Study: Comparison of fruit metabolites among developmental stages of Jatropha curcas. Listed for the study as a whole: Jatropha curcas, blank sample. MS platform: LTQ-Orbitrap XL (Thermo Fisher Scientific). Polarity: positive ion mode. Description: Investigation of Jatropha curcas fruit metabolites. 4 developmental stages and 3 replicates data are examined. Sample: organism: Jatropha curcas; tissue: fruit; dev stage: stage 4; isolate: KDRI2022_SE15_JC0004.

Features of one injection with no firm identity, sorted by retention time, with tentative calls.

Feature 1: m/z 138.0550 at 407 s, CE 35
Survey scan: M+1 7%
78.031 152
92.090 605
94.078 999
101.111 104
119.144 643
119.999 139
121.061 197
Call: Ion formula probably C7H8NO2+. Much of the strong signal is not assigned to this ion.

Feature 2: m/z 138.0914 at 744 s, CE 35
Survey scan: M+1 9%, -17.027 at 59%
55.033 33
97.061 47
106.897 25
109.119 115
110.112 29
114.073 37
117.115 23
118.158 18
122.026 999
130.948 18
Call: Ion formula probably C8H12NO+. Much of the strong signal is not assigned to this ion.

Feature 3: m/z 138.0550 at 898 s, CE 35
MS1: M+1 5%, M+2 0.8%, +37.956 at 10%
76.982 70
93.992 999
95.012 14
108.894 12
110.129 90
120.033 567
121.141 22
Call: Ion formula probably C7H8NO2+.
Candidates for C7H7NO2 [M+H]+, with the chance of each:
- 4-Nitrotoluene, Cc1ccc([N+](=O)[O-])cc1 (0.21)
- something else (0.79)

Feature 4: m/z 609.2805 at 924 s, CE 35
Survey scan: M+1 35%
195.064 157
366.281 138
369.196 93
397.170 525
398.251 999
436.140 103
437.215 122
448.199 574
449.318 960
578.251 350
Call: Main product ions: 436.140 C24H22NO7+, 369.196 C25H25N2O+, 366.281 C25H36NO+, 195.064 C10H11O4+. Ion formula probably C33H41N2O9+.

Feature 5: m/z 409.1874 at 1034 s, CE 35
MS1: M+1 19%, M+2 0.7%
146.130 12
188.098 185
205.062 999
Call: [2M+H]+ of C11H12N2O2; a weak lead is Tryptophan, NC(Cc1c[nH]c2ccccc12)C(=O)O or something close to it. This ion alone may not settle the call.
